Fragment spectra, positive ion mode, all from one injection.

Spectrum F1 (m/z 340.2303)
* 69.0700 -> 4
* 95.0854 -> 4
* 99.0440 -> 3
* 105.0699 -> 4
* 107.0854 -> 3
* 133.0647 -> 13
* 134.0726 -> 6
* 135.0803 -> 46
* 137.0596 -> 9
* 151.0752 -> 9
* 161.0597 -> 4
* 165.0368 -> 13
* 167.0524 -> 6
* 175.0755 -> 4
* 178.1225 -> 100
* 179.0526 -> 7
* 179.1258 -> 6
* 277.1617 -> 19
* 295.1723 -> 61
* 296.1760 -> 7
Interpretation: Ion C19H34NO2S+, likely [M+H]+ of C19H33NO2S; structure open. It comes off at 4.5 min.
Annotated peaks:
  69.0700 C5H9+
  105.0699 C8H9+
  133.0647 C9H9O+
  135.0803 C9H11O+
  137.0596 C8H9O2+
  151.0752 C9H11O2+ (C10H23NS lost)
  165.0368 C9H9OS+ (C10H25NO lost)
  167.0524 C9H11OS+ (C10H23NO lost)
  178.1225 C11H16NO+ (C8H18OS lost)
  179.0526 C10H11OS+ (C9H23NO lost)
  277.1617 C17H25OS+ (C2H9NO lost)
  295.1723 C17H27O2S+ (C2H7N lost)

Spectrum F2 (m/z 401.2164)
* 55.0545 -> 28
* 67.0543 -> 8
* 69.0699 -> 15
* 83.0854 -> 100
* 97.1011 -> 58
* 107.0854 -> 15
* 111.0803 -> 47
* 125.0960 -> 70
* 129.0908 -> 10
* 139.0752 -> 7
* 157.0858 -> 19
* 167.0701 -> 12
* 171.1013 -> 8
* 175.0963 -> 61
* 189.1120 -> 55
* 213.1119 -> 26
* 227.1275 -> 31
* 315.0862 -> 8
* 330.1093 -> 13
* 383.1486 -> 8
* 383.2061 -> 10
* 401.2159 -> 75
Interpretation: Best ion formula, uncertain: C20H33O8+. It comes off at 4.5 min.
Annotated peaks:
  55.0545 C4H7+
  67.0543 C5H7+
  69.0699 C5H9+
  83.0854 C6H11+
  97.1011 C7H13+
  107.0854 C8H11+
  111.0803 C7H11O+
  125.0960 C8H13O+
  129.0908 C7H13O2+
  139.0752 C8H11O2+
  157.0858 C8H13O3+
  167.0701 C9H11O3+
  171.1013 C9H15O3+
  175.0963 C8H15O4+
  189.1120 C9H17O4+
  213.1119 C11H17O4+ (C9H16O4 lost)
  227.1275 C12H19O4+ (C8H14O4 lost)
  383.2061 C20H31O7+ (H2O lost)
  401.2159 C20H33O8+ (precursor)

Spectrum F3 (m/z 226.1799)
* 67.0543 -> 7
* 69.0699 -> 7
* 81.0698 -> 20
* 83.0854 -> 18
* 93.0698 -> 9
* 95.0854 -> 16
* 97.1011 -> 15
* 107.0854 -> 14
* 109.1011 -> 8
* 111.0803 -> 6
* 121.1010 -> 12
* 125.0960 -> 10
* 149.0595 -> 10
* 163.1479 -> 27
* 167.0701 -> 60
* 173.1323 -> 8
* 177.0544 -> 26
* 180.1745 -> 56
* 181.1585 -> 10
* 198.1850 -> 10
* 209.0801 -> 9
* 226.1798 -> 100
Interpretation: Best ion formula, uncertain: C13H24NO2+. It comes off at 4.5 min.
Annotated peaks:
  67.0543 C5H7+ (C8H17NO2 lost)
  69.0699 C5H9+ (C8H15NO2 lost)
  81.0698 C6H9+ (C7H15NO2 lost)
  83.0854 C6H11+ (C7H13NO2 lost)
  93.0698 C7H9+ (C6H15NO2 lost)
  95.0854 C7H11+ (C6H13NO2 lost)
  97.1011 C7H13+ (C6H11NO2 lost)
  107.0854 C8H11+ (C5H13NO2 lost)
  109.1011 C8H13+ (C5H11NO2 lost)
  111.0803 C7H11O+ (C6H13NO lost)
  121.1010 C9H13+ (C4H11NO2 lost)
  125.0960 C8H13O+ (C5H11NO lost)
  163.1479 C12H19+ (CH5NO2 lost)
  173.1323 C13H17+ (2 H2O + NH3 lost)
  180.1745 C12H22N+ (CH2O2 lost)
  181.1585 C12H21O+ (CH3NO lost)
  198.1850 C12H24NO+ (CO lost)
  226.1798 C13H24NO2+ (precursor)

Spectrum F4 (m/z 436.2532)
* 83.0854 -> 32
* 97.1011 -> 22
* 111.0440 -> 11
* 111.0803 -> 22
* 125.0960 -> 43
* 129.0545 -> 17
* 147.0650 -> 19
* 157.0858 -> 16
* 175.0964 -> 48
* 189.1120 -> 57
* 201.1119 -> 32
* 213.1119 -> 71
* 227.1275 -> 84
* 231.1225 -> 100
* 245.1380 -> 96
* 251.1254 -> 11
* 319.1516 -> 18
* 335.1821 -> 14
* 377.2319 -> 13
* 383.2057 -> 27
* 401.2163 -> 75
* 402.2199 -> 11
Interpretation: Best ion formula, uncertain: C20H38NO9+. It comes off at 4.5 min.
Annotated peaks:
  83.0854 C6H11+
  97.1011 C7H13+
  111.0440 C6H7O2+
  111.0803 C7H11O+
  125.0960 C8H13O+
  129.0545 C6H9O3+
  147.0650 C6H11O4+
  157.0858 C8H13O3+
  175.0964 C8H15O4+
  189.1120 C9H17O4+
  201.1119 C10H17O4+
  213.1119 C11H17O4+
  227.1275 C12H19O4+
  231.1225 C11H19O5+
  245.1380 C12H21O5+ (C8H17NO4 lost)
  383.2057 C20H31O7+ (2 H2O + NH3 lost)
  401.2163 C20H33O8+ (H2O + NH3 lost)

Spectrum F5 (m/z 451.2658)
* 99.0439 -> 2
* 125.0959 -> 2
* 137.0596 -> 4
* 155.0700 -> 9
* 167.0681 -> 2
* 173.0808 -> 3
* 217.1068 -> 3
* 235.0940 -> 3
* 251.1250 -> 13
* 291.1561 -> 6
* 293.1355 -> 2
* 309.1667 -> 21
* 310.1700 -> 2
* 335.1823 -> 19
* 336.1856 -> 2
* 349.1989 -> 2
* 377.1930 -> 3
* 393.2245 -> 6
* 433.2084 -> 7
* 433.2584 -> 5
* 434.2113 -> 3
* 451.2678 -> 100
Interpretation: Best ion formula, uncertain: C23H40NaO7+. This scan alone may not settle the call. It comes off at 4.6 min.
Annotated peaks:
  99.0439 C5H7O2+
  125.0959 C8H13O+
  137.0596 C8H9O2+
  155.0700 C8H11O3+
  167.0681 C7H12NaO3+
  173.0808 C8H13O4+
  217.1068 C10H17O5+
  235.0940 C11H16NaO4+
  251.1250 C12H20NaO4+
  291.1561 C15H24NaO4+ (C8H16O3 lost)
  293.1355 C14H22NaO5+ (C9H18O2 lost)
  309.1667 C15H26NaO5+ (C8H14O2 lost)
  335.1823 C17H28NaO5+ (C6H12O2 lost)
  349.1989 C18H30NaO5+ (C5H10O2 lost)
  377.1930 C19H30NaO6+ (C4H10O lost)
  393.2245 C20H34NaO6+ (C3H6O lost)
  451.2678 C23H40NaO7+ (precursor)

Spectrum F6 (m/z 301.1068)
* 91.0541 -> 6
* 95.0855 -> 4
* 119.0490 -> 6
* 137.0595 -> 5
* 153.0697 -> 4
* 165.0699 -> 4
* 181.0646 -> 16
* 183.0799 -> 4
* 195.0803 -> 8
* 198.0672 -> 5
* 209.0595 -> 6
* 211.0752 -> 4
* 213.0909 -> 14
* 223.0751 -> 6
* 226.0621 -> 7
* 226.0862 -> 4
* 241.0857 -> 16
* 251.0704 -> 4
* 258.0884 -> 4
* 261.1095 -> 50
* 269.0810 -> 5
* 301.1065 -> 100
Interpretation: Ion formula C17H17O5+; adduct and structure open. It comes off at 4.6 min.
Annotated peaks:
  91.0541 C7H7+
  95.0855 C7H11+
  119.0490 C8H7O+ (C9H10O4 lost)
  137.0595 C8H9O2+ (C9H8O3 lost)
  153.0697 C12H9+ (C5H8O5 lost)
  165.0699 C13H9+ (C4H8O5 lost)
  181.0646 C13H9O+ (C4H8O4 lost)
  183.0799 C13H11O+ (C4H6O4 lost)
  195.0803 C14H11O+ (C3H6O4 lost)
  209.0595 C14H9O2+ (C3H8O3 lost)
  211.0752 C14H11O2+ (C3H6O3 lost)
  213.0909 C14H13O2+ (C3H4O3 lost)
  223.0751 C15H11O2+ (C2H6O3 lost)
  226.0621 C14H10O3+•
  241.0857 C15H13O3+ (C2H4O2 lost)
  251.0704 C16H11O3+ (CH6O2 lost)
  269.0810 C16H13O4+ (CH4O lost)
  301.1065 C17H17O5+ (precursor)

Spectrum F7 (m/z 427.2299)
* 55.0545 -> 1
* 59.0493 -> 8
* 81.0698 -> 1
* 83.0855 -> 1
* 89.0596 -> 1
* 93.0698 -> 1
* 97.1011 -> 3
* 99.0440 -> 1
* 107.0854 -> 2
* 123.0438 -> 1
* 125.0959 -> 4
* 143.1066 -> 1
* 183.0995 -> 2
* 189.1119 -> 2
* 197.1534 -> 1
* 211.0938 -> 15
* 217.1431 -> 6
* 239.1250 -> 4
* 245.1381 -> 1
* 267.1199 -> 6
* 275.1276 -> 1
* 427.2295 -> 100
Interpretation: Best ion formula, uncertain: C20H36NaO8+. It comes off at 4.6 min.
Annotated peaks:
  55.0545 C4H7+
  59.0493 C3H7O+
  81.0698 C6H9+
  83.0855 C6H11+
  89.0596 C4H9O2+
  93.0698 C7H9+
  97.1011 C7H13+
  99.0440 C5H7O2+
  107.0854 C8H11+
  123.0438 C7H7O2+
  125.0959 C8H13O+
  143.1066 C8H15O2+
  183.0995 C8H16NaO3+
  189.1119 C9H17O4+
  197.1534 C12H21O2+
  211.0938 C9H16NaO4+
  217.1431 C11H21O4+
  239.1250 C11H20NaO4+ (C9H16O4 lost)
  245.1381 C12H21O5+ (C8H15NaO3 lost)
  267.1199 C12H20NaO5+ (C8H16O3 lost)
  427.2295 C20H36NaO8+ (precursor)

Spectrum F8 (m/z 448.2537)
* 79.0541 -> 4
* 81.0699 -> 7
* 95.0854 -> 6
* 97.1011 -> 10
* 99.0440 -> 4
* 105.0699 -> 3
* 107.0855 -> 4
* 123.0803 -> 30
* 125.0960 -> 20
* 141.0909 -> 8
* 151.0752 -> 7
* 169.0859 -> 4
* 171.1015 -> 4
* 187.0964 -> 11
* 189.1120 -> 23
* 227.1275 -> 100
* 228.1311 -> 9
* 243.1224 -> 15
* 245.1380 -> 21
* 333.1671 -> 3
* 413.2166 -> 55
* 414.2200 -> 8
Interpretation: Best ion formula, uncertain: C21H38NO9+. It comes off at 4.6 min.
Annotated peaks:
  81.0699 C6H9+
  95.0854 C7H11+
  97.1011 C7H13+
  107.0855 C8H11+
  123.0803 C8H11O+
  125.0960 C8H13O+
  141.0909 C8H13O2+
  151.0752 C9H11O2+
  169.0859 C9H13O3+
  171.1015 C9H15O3+
  187.0964 C9H15O4+
  189.1120 C9H17O4+
  227.1275 C12H19O4+
  243.1224 C12H19O5+
  245.1380 C12H21O5+
  413.2166 C21H33O8+ (H2O + NH3 lost)

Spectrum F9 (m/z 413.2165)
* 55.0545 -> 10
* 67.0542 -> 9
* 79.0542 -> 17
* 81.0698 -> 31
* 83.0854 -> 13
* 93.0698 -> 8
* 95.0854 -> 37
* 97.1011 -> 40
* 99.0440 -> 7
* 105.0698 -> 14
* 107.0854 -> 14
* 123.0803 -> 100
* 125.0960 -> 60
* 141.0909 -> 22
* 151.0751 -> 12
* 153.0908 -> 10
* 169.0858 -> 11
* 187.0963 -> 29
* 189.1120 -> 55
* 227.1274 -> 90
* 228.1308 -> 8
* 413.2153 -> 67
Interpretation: Best ion formula, uncertain: C21H33O8+. Another ion of the same compound would help confirm this. It comes off at 4.6 min.
Annotated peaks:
  55.0545 C4H7+
  67.0542 C5H7+
  79.0542 C6H7+
  81.0698 C6H9+
  83.0854 C6H11+
  93.0698 C7H9+
  95.0854 C7H11+
  97.1011 C7H13+
  99.0440 C5H7O2+
  105.0698 C8H9+
  107.0854 C8H11+
  123.0803 C8H11O+
  125.0960 C8H13O+
  141.0909 C8H13O2+
  151.0751 C9H11O2+
  153.0908 C9H13O2+
  169.0858 C9H13O3+
  187.0963 C9H15O4+
  189.1120 C9H17O4+
  227.1274 C12H19O4+ (C9H14O4 lost)
  413.2153 C21H33O8+ (precursor)

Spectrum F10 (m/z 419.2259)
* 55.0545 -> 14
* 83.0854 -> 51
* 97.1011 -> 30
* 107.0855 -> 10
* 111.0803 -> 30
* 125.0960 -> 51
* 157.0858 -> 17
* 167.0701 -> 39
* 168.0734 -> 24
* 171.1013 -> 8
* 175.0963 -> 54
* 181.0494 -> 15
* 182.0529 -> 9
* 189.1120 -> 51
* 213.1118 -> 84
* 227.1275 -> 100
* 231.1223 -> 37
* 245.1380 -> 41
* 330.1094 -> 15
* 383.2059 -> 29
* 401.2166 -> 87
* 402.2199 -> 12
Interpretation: Best ion formula, uncertain: C20H35O9+. It comes off at 4.6 min.
Annotated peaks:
  55.0545 C4H7+
  83.0854 C6H11+
  97.1011 C7H13+
  107.0855 C8H11+
  111.0803 C7H11O+
  125.0960 C8H13O+
  157.0858 C8H13O3+
  167.0701 C9H11O3+
  171.1013 C9H15O3+
  175.0963 C8H15O4+
  181.0494 C9H9O4+
  189.1120 C9H17O4+
  213.1118 C11H17O4+
  227.1275 C12H19O4+ (C8H16O5 lost)
  231.1223 C11H19O5+ (C9H16O4 lost)
  245.1380 C12H21O5+ (C8H14O4 lost)
  383.2059 C20H31O7+ (2 H2O lost)
  401.2166 C20H33O8+ (H2O lost)

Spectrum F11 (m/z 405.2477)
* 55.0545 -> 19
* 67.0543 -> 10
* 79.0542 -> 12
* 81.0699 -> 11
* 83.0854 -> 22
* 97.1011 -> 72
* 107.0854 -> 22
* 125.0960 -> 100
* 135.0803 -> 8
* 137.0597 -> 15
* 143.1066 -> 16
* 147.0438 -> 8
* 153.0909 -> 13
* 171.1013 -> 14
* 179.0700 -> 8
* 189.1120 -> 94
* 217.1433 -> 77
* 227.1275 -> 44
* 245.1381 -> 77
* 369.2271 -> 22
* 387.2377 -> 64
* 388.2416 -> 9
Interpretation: Best ion formula, uncertain: C20H37O8+. It comes off at 4.6 min.
Annotated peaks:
  55.0545 C4H7+
  67.0543 C5H7+
  79.0542 C6H7+
  81.0699 C6H9+
  83.0854 C6H11+
  97.1011 C7H13+
  107.0854 C8H11+
  125.0960 C8H13O+
  135.0803 C9H11O+
  137.0597 C8H9O2+
  143.1066 C8H15O2+
  147.0438 C9H7O2+
  153.0909 C9H13O2+
  171.1013 C9H15O3+
  179.0700 C10H11O3+
  189.1120 C9H17O4+
  217.1433 C11H21O4+ (C9H16O4 lost)
  227.1275 C12H19O4+ (C8H18O4 lost)
  245.1381 C12H21O5+ (C8H16O3 lost)
  369.2271 C20H33O6+ (2 H2O lost)
  387.2377 C20H35O7+ (H2O lost)

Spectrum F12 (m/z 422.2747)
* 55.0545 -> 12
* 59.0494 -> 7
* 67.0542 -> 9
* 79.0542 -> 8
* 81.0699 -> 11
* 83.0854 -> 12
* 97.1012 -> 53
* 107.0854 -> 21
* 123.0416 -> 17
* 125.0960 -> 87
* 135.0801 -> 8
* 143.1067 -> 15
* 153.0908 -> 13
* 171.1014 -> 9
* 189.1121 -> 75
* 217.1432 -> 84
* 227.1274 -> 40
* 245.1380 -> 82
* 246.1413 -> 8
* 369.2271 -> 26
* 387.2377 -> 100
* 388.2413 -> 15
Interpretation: Best ion formula, uncertain: C20H40NO8+. It comes off at 4.6 min.
Annotated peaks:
  55.0545 C4H7+
  59.0494 C3H7O+
  67.0542 C5H7+
  79.0542 C6H7+
  81.0699 C6H9+
  83.0854 C6H11+
  97.1012 C7H13+
  107.0854 C8H11+
  125.0960 C8H13O+
  135.0801 C9H11O+
  143.1067 C8H15O2+
  153.0908 C9H13O2+
  171.1014 C9H15O3+
  189.1121 C9H17O4+
  217.1432 C11H21O4+
  227.1274 C12H19O4+ (C8H21NO4 lost)
  245.1380 C12H21O5+ (C8H19NO3 lost)
  369.2271 C20H33O6+ (2 H2O + NH3 lost)
  387.2377 C20H35O7+ (H2O + NH3 lost)

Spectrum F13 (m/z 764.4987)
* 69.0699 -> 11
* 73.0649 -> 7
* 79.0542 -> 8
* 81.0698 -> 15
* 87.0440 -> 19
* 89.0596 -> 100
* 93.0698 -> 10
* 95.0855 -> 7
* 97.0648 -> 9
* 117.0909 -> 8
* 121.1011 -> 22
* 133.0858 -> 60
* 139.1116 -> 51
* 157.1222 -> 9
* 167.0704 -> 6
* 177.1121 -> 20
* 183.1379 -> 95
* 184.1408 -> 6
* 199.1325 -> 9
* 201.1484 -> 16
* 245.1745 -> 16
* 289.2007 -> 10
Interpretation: Ion C35H74NO16+, likely [M+NH4]+ of C35H70O16; structure open. It comes off at 4.6 min.
Annotated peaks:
  69.0699 C5H9+
  73.0649 C4H9O+
  79.0542 C6H7+
  81.0698 C6H9+
  87.0440 C4H7O2+
  89.0596 C4H9O2+
  93.0698 C7H9+
  95.0855 C7H11+
  97.0648 C6H9O+
  117.0909 C6H13O2+
  121.1011 C9H13+
  133.0858 C6H13O3+
  139.1116 C9H15O+
  157.1222 C9H17O2+
  167.0704 C9H11O3+
  177.1121 C8H17O4+
  183.1379 C11H19O2+
  199.1325 C11H19O3+
  201.1484 C11H21O3+
  245.1745 C13H25O4+
  289.2007 C15H29O5+

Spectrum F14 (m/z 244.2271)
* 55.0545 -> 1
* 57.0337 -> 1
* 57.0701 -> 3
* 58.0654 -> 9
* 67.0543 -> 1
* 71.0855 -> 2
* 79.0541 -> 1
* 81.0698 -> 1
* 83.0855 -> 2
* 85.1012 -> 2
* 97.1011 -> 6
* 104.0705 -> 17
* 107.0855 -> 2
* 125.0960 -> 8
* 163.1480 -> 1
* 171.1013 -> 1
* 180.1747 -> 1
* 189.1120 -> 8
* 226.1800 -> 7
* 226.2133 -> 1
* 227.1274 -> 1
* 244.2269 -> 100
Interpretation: Ion C14H30NO2+, likely [M+H]+ of C14H29NO2; structure open. Likely class: Carboxylic acids and derivatives. It comes off at 4.6 min.
Annotated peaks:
  55.0545 C4H7+ (C10H23NO2 lost)
  57.0337 C3H5O+ (C11H25NO lost)
  57.0701 C4H9+ (C10H21NO2 lost)
  58.0654 C3H8N+ (C11H22O2 lost)
  67.0543 C5H7+ (C9H23NO2 lost)
  71.0855 C5H11+ (C9H19NO2 lost)
  79.0541 C6H7+ (C8H23NO2 lost)
  81.0698 C6H9+ (C8H21NO2 lost)
  83.0855 C6H11+ (C8H19NO2 lost)
  85.1012 C6H13+ (C8H17NO2 lost)
  97.1011 C7H13+ (C7H17NO2 lost)
  104.0705 C4H10NO2+ (C10H20 lost)
  107.0855 C8H11+ (C6H19NO2 lost)
  125.0960 C8H13O+ (C6H17NO lost)
  163.1480 C12H19+ (C2H11NO2 lost)
  180.1747 C12H22N+ (C2H8O2 lost)
  244.2269 C14H30NO2+ (precursor)

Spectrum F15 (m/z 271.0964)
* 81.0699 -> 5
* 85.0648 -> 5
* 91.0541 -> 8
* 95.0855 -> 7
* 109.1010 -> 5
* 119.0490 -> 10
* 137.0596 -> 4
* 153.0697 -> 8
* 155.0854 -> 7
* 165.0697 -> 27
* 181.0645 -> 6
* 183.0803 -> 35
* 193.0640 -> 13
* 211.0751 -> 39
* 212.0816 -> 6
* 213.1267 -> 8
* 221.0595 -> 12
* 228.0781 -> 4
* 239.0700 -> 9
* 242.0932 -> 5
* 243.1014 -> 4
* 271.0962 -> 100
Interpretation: Tentatively COc1cc(C=Cc2ccc(O)c(C=O)c2)ccc1O or a related isomer (C16H14O4, [M+H]+). It comes off at 4.7 min.
Ranked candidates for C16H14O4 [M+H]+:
  COc1cc(C=Cc2ccc(O)c(C=O)c2)ccc1O: 0.12
  COc1cc(C=Cc2ccc(O)cc2)cc(C=O)c1O (in silico): 0.05
  not listed: 0.83
Annotated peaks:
  81.0699 C6H9+ (C10H6O4 lost)
  85.0648 C5H9O+ (C11H6O3 lost)
  91.0541 C7H7+ (C9H8O4 lost)
  119.0490 C8H7O+ (C8H8O3 lost)
  137.0596 C8H9O2+ (C8H6O2 lost)
  153.0697 C12H9+ (C4H6O4 lost)
  155.0854 C12H11+ (C4H4O4 lost)
  165.0697 C13H9+ (C3H6O4 lost)
  181.0645 C13H9O+ (C3H6O3 lost)
  183.0803 C13H11O+ (C3H4O3 lost)
  193.0640 C14H9O+ (C2H6O3 lost)
  211.0751 C14H11O2+ (C2H4O2 lost)
  221.0595 C15H9O2+ (CH6O2 lost)
  228.0781 C14H12O3+•
  239.0700 C15H11O3+ (CH4O lost)
  242.0932 C15H14O3+•
  243.1014 C15H15O3+ (CO lost)
  271.0962 C16H15O4+ (precursor)

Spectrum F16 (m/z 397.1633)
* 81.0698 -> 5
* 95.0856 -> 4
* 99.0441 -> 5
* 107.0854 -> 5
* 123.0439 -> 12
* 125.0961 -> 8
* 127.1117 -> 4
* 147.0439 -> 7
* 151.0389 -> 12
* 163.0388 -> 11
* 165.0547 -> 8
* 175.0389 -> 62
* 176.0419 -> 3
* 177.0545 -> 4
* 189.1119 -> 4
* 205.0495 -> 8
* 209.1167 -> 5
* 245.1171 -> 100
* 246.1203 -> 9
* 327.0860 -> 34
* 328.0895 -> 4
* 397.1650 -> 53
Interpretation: Best ion formula, uncertain: C23H25O6+. It comes off at 4.7 min.
Annotated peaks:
  81.0698 C6H9+
  95.0856 C7H11+
  99.0441 C5H7O2+
  107.0854 C8H11+
  123.0439 C7H7O2+
  125.0961 C8H13O+
  147.0439 C9H7O2+
  151.0389 C8H7O3+
  163.0388 C9H7O3+
  165.0547 C9H9O3+
  175.0389 C10H7O3+
  205.0495 C11H9O4+ (C12H16O2 lost)
  209.1167 C12H17O3+ (C11H8O3 lost)
  245.1171 C15H17O3+ (C8H8O3 lost)
  327.0860 C18H15O6+ (C5H10 lost)
  397.1650 C23H25O6+ (precursor)

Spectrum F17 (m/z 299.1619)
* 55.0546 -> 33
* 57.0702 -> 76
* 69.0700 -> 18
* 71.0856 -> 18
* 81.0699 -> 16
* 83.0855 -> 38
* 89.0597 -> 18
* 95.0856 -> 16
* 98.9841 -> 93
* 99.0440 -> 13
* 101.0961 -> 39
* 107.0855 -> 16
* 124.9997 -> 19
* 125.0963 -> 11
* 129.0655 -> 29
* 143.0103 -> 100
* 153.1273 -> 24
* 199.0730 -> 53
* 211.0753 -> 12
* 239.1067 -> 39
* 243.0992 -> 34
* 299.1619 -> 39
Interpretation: Likely Bis(2-butoxyethyl) hydrogen phosphate, CCCCOCCOP(=O)(O)OCCOCCCC or a close isomer (C12H27O6P, [M+H]+). Likely class: Organic phosphoric acids and derivatives. It comes off at 4.7 min.
Ranked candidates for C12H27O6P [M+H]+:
  Bis(2-butoxyethyl) hydrogen phosphate, CCCCOCCOP(=O)(O)OCCOCCCC: 0.42
  not listed: 0.58
Annotated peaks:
  55.0546 C4H7+
  57.0702 C4H9+
  69.0700 C5H9+
  71.0856 C5H11+
  81.0699 C6H9+
  83.0855 C6H11+
  89.0597 C4H9O2+
  95.0856 C7H11+
  98.9841 H4O4P+
  99.0440 C5H7O2+
  101.0961 C6H13O+ (C6H15O5P lost)
  107.0855 C8H11+ (C4H17O6P lost)
  124.9997 C2H6O4P+ (C10H22O2 lost)
  125.0963 C8H13O+ (C4H15O5P lost)
  143.0103 C2H8O5P+ (C10H20O lost)
  153.1273 C10H17O+ (C2H11O5P lost)
  199.0730 C6H16O5P+ (C6H12O lost)
  243.0992 C8H20O6P+ (C4H8 lost)
  299.1619 C12H28O6P+ (precursor)

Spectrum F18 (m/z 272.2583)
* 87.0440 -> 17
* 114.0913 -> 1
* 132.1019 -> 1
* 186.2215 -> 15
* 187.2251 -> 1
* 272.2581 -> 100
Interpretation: Likely 3-carboxypropyl-decyl-dimethylazanium, CCCCCCCCCC[N+](C)(C)CCCC(=O)O or a close isomer (C16H34NO2, [M]+). Likely class: Fatty Acyls. It comes off at 4.8 min.
Ranked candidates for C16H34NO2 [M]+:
  3-carboxypropyl-decyl-dimethylazanium, CCCCCCCCCC[N+](C)(C)CCCC(=O)O: 0.76
  not listed: 0.24
Annotated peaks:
  87.0440 C4H7O2+ (C12H27N lost)
  114.0913 C6H12NO+ (C10H22O lost)
  132.1019 C6H14NO2+ (C10H20 lost)
  186.2215 C12H28N+ (C4H6O2 lost)
  272.2581 C16H34NO2+ (precursor)

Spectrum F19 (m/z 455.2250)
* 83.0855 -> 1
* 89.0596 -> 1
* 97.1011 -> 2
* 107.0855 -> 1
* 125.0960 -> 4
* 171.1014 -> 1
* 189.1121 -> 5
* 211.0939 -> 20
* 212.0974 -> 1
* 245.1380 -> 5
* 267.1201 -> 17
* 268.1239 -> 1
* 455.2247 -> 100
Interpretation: Best ion formula, uncertain: C21H36NaO9+. It comes off at 4.8 min.
Annotated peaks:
  83.0855 C6H11+
  97.1011 C7H13+
  125.0960 C8H13O+
  171.1014 C9H15O3+
  189.1121 C9H17O4+
  211.0939 C9H16NaO4+
  245.1380 C12H21O5+
  267.1201 C12H20NaO5+ (C9H16O4 lost)
  455.2247 C21H36NaO9+ (precursor)

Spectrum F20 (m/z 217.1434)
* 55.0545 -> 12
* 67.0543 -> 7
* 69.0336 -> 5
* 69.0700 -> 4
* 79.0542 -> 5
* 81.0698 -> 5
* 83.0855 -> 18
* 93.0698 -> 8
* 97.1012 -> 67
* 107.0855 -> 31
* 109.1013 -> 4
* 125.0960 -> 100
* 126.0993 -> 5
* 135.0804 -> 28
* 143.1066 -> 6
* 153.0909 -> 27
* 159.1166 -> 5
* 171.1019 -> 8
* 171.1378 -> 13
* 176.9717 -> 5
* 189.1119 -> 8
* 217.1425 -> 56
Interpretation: Tentatively azelaic acid monoethyl ester, CCOC(=O)CCCCCCCC(=O)O (C11H20O4, [M+H]+). It comes off at 4.8 min.
Ranked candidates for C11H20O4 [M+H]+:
  azelaic acid monoethyl ester, CCOC(=O)CCCCCCCC(=O)O: 0.54
  Undecanedioic acid, O=C(O)CCCCCCCCCC(=O)O: 0.03
  not listed: 0.43
Annotated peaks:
  55.0545 C4H7+ (C7H14O4 lost)
  67.0543 C5H7+ (C6H14O4 lost)
  69.0336 C4H5O+ (C7H16O3 lost)
  79.0542 C6H7+ (C5H14O4 lost)
  81.0698 C6H9+ (C5H12O4 lost)
  83.0855 C6H11+ (C5H10O4 lost)
  93.0698 C7H9+ (C4H12O4 lost)
  97.1012 C7H13+ (C4H8O4 lost)
  107.0855 C8H11+ (C3H10O4 lost)
  125.0960 C8H13O+ (C3H8O3 lost)
  135.0804 C9H11O+ (C2H10O3 lost)
  143.1066 C8H15O2+ (C3H6O2 lost)
  153.0909 C9H13O2+ (C2H8O2 lost)
  171.1019 C9H15O3+ (C2H6O lost)
  171.1378 C10H19O2+ (CH2O2 lost)
  189.1119 C9H17O4+ (C2H4 lost)
  217.1425 C11H21O4+ (precursor)

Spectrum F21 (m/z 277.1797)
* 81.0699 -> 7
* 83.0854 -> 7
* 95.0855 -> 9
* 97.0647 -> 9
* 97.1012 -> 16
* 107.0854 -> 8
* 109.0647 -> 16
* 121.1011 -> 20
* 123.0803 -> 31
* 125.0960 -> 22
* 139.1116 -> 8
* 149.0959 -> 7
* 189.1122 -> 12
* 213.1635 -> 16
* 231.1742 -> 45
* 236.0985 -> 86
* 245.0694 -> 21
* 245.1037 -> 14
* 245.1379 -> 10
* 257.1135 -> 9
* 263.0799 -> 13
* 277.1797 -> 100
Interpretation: Ion formula C17H25O3+; adduct and structure open. It comes off at 4.8 min.
Ranked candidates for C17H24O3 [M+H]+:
  13-Keto-8(14)-Podocarpen-18-oic acid, CC1(C(=O)O)CCCC2(C)C3CCC(=O)C=C3CCC12: 0.44
  not listed: 0.56
Annotated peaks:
  81.0699 C6H9+ (C11H16O3 lost)
  83.0854 C6H11+ (C11H14O3 lost)
  95.0855 C7H11+ (C10H14O3 lost)
  97.0647 C6H9O+ (C11H16O2 lost)
  97.1012 C7H13+ (C10H12O3 lost)
  107.0854 C8H11+ (C9H14O3 lost)
  109.0647 C7H9O+ (C10H16O2 lost)
  121.1011 C9H13+ (C8H12O3 lost)
  123.0803 C8H11O+ (C9H14O2 lost)
  125.0960 C8H13O+ (C9H12O2 lost)
  139.1116 C9H15O+ (C8H10O2 lost)
  149.0959 C10H13O+ (C7H12O2 lost)
  213.1635 C16H21+ (CH2O2 + H2O lost)
  231.1742 C16H23O+ (CH2O2 lost)
  277.1797 C17H25O3+ (precursor)

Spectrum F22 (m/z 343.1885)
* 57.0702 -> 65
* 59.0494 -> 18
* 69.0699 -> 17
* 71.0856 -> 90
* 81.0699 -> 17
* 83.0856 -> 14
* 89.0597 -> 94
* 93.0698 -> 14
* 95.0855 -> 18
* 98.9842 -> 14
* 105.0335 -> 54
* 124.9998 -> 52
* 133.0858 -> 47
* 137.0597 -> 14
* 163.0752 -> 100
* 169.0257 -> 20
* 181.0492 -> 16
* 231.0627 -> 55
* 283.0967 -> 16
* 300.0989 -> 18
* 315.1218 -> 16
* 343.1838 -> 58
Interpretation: Best ion formula, uncertain: C14H32O7P+. It comes off at 4.8 min.
Annotated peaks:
  57.0702 C4H9+
  59.0494 C3H7O+
  69.0699 C5H9+
  71.0856 C5H11+
  81.0699 C6H9+
  83.0856 C6H11+
  89.0597 C4H9O2+
  93.0698 C7H9+
  95.0855 C7H11+
  98.9842 H4O4P+
  105.0335 C7H5O+
  124.9998 C2H6O4P+
  133.0858 C6H13O3+
  137.0597 C8H9O2+
  163.0752 C10H11O2+ (C4H21O5P lost)
  169.0257 C4H10O5P+ (C10H22O2 lost)
  231.0627 C6H16O7P+ (C8H16 lost)
  343.1838 C14H32O7P+ (precursor)

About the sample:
Source given for the study: built environment
Instrument: Q Exactive
Preparation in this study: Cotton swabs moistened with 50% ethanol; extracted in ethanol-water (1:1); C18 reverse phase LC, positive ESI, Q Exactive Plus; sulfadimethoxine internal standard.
Run details: method: C18 positive ESI Q Exactive Plus; surface location: floor_addIfOfficeOrLab; setting: teaching building; extract: 50% ethanol; material: metal surface swab
Study: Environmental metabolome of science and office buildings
Tags: built environment
Accession: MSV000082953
